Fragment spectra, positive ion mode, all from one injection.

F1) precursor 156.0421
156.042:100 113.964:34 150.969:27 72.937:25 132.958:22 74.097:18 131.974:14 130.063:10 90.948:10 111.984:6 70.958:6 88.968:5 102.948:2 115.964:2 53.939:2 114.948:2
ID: Likely inorganic or metal-containing ion. This scan alone may not settle the call. tR 3 s.

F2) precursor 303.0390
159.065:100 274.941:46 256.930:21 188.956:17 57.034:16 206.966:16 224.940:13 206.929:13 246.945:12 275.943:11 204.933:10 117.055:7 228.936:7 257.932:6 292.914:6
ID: Likely inorganic or metal-containing ion. This scan alone may not settle the call. tR 12 s.

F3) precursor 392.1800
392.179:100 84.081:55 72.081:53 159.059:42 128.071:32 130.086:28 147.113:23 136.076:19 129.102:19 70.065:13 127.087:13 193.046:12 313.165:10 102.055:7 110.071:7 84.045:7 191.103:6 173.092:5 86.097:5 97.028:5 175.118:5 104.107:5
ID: Fragments with one fitting formula: 173.092 C7H13N2O3+, 147.113 C6H15N2O2+, 136.076 C8H10NO+, 130.086 C6H12NO2+, 129.102 C6H13N2O+, 128.071 C6H10NO2+, 127.087 C6H11N2O+, 110.071 C5H8N3+, 104.107 C5H14NO+, 102.055 C4H8NO2+, 86.097 C5H12N+, 84.081 C5H10N+, 84.045 C4H6NO+, 72.081 C4H10N+, 70.065 C4H8N+. Commonly read as 136.076 (tyrosine immonium), 84.081 (lysine or pipecolate immonium), 70.065 (proline immonium), though other structures fit. tR 15 s.

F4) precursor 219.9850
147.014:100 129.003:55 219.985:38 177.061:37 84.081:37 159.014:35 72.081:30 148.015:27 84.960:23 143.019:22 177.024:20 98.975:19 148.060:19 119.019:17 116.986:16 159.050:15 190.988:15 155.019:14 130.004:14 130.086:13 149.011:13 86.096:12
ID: No confident match or formula. tR 14 s.

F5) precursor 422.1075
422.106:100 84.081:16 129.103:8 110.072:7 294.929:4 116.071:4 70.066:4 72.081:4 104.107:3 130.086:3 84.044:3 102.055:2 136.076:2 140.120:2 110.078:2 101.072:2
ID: Tentative formulas, best first: C20H19ClF2N3O3+ (84% of fragment height). Fragments with one fitting formula: 136.076 C8H10NO+, 129.103 C6H13N2O+, 116.071 C5H10NO2+, 104.107 C5H14NO+, 102.055 C4H8NO2+, 84.081 C5H10N+, 84.044 C4H6NO+, 72.081 C4H10N+, 70.066 C4H8N+. Commonly read as 136.076 (tyrosine immonium), 104.107 (choline), 84.081 (lysine or pipecolate immonium), though other structures fit. tR 17 s.

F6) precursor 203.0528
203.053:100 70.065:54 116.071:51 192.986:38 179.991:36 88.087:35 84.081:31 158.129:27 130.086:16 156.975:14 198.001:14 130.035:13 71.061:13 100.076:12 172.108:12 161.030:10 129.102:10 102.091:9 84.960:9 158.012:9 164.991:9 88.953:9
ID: Fragments with one fitting formula: 71.061 C3H7N2+. tR 14 s.

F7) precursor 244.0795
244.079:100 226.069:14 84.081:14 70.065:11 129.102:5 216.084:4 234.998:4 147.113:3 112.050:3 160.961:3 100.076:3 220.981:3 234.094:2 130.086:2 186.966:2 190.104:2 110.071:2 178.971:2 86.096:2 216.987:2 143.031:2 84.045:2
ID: C8H15NNaO6+; most likely C8H15NO6 as [M+Na]+. No structure assigned. This scan alone may not settle the call. tR 14 s.
Possible structures for C8H15NO6 [M+Na]+ (probability): 0.20 N-acetylglucosamine, CC(=O)NC1C(O)OC(CO)C(O)C1O; 0.11 CN(C=O)C1C(O)OC(CO)C(O)C1O; 0.07 N-Acetyl-D-Mannosamine, CC(=O)NC(C=O)C(O)C(O)C(O)CO; 0.62 none of these
Peak formulas, by exact mass: 70.065: C4H8N+ loss of C4H7NaO6; 84.045: C4H6NO+ loss of C4H9NaO5; 84.081: C5H10N+ loss of C3H5NaO6; 86.096: C5H12N+ loss of C3H3NaO6; 100.076: C5H10NO+ loss of C3H5NaO5; 130.086: C6H12NO2+ loss of C2H3NaO4; 143.031: C4H8NaO4+ loss of C4H7NO2; 216.084: C7H15NNaO5+ loss of CO; 226.069: C8H13NNaO5+ loss of H2O; 244.079: C8H15NNaO6+ (precursor)

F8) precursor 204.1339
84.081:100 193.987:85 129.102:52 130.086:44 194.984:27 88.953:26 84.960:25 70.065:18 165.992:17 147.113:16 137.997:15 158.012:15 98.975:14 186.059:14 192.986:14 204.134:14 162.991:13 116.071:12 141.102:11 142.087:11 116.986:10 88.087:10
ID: [M+H]+ of C8H17N3O3; a weak lead is GK dipeptide, NCCCCC(NC(=O)CN)C(=O)O or something close to it. tR 12 s.

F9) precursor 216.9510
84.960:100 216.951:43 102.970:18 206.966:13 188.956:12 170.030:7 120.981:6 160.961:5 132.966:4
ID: Likely inorganic or metal-containing ion. tR 13 s.

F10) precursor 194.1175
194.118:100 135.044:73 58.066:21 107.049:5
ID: Tentatively (4-carboxyphenyl)methyl-trimethylazanium, C[N+](C)(C)Cc1ccc(C(=O)O)cc1 (C11H16NO2, [M]+). tR 2 s.
Possible structures for C11H16NO2 [M]+ (probability): 0.58 (4-carboxyphenyl)methyl-trimethylazanium, C[N+](C)(C)Cc1ccc(C(=O)O)cc1; 0.06 (3-carboxyphenyl)methyl-trimethylazanium, C[N+](C)(C)Cc1cccc(C(=O)O)c1; 0.36 none of these
Peak formulas, by exact mass: 58.066: C3H8N+ loss of C8H8O2; 107.049: C7H7O+ loss of C4H9NO; 135.044: C8H7O2+ loss of C3H9N; 194.118: C11H16NO2+ (precursor)

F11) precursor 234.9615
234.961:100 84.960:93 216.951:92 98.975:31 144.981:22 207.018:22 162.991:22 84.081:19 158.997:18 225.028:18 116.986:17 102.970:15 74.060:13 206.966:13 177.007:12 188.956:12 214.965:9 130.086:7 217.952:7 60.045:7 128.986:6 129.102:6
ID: Probably not a sample metabolite as such: calcium adduct ion, CaC8H5NO3S+. tR 13 s.

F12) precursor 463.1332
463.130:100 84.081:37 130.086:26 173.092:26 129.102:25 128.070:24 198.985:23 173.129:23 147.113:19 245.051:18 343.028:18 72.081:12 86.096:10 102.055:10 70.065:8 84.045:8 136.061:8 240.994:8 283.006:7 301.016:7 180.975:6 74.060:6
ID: Tentative formulas, best first: C15H24N6O9P+ (100% of fragment height). Fragments with one fitting formula: 173.129 C8H17N2O2+, 173.092 C7H13N2O3+, 147.113 C6H15N2O2+, 129.102 C6H13N2O+, 102.055 C4H8NO2+, 86.096 C5H12N+, 84.081 C5H10N+, 84.045 C4H6NO+, 74.060 C3H8NO+, 72.081 C4H10N+, 70.065 C4H8N+. Commonly read as 86.096 (leucine or isoleucine immonium), 84.081 (lysine or pipecolate immonium), 84.045 (glutamate or glutamine fragment), though other structures fit. tR 17 s.

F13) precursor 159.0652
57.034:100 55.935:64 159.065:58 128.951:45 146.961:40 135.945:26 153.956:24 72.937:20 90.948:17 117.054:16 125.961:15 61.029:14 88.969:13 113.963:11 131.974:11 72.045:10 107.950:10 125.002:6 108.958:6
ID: Ion formula probably C7H11O4+. Much of the strong signal is not assigned to this ion. tR 9 s.

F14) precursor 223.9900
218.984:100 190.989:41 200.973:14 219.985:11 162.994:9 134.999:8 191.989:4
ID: Likely metal adduct ion. tR 12 s.

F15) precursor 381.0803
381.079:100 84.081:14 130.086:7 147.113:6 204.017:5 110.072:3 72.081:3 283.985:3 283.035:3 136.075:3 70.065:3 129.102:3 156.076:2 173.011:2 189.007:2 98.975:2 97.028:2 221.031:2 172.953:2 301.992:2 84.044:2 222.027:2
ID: Tentative formulas, best first: C11H18N4O9P+ (87% of fragment height). Fragments with one fitting formula: 156.076 C6H10N3O2+, 147.113 C6H15N2O2+, 130.086 C6H12NO2+, 129.102 C6H13N2O+, 97.028 C5H5O2+, 84.081 C5H10N+, 84.044 C4H6NO+, 72.081 C4H10N+, 70.065 C4H8N+. Commonly read as 84.081 (lysine or pipecolate immonium), 70.065 (proline immonium), though other structures fit. tR 16 s.

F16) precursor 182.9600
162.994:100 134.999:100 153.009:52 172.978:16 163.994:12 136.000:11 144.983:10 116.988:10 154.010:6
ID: Probably not a sample metabolite as such: calcium adduct ion, CaC6H2NO2Na+. tR 12 s.

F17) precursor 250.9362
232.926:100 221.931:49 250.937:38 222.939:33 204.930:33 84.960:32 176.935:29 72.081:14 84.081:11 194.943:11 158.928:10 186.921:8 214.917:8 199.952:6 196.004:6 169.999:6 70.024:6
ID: Likely inorganic or metal-containing ion. tR 11 s.

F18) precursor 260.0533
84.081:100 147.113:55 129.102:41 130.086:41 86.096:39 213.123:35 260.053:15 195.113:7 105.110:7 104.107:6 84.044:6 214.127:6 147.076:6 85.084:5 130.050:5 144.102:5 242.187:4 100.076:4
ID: Fragments with one fitting formula: 104.107 C5H14NO+, 84.044 C4H6NO+. tR 15 s.

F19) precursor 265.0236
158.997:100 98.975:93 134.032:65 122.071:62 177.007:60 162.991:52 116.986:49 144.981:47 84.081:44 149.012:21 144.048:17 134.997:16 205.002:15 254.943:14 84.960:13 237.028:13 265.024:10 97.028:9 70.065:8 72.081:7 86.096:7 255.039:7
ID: Probably not a sample metabolite as such: calcium adduct ion, CaC7H13O8+. tR 14 s.

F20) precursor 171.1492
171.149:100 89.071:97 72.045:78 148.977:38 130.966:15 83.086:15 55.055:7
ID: [M+H]+ of C9H18N2O; a weak lead is 3-Cyclohexyl-1,1-dimethylurea, CN(C)C(=O)NC1CCCCC1 or something close to it. tR 3 s.
Possible structures for C9H18N2O [M+H]+ (probability): 0.35 3-Cyclohexyl-1,1-dimethylurea, CN(C)C(=O)NC1CCCCC1; 0.65 none of these
Peak formulas, by exact mass: 55.055: C4H7+ loss of C5H12N2O; 72.045: C3H6NO+ loss of C6H13N; 83.086: C6H11+ loss of C3H8N2O; 89.071: C3H9N2O+ loss of C6H10; 171.149: C9H19N2O+ (precursor)

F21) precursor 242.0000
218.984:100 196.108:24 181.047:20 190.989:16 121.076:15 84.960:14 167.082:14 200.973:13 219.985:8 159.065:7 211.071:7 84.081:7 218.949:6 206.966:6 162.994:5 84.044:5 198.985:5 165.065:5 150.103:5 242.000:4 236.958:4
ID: Likely inorganic or metal-containing ion. This scan alone may not settle the call. tR 13 s.

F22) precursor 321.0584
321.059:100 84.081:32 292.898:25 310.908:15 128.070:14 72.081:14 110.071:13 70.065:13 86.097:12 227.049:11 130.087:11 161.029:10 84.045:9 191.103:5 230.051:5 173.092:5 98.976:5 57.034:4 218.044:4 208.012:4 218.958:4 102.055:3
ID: Likely inorganic or metal-containing ion. This scan alone may not settle the call. tR 16 s.

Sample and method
Organism: Mus musculus
Instrument: Q Exactive
Study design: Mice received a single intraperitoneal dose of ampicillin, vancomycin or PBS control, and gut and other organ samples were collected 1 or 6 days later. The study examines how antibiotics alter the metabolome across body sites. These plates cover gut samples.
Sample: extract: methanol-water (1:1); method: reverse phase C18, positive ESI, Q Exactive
Study: ABX 3D Mouse Plates 1-16
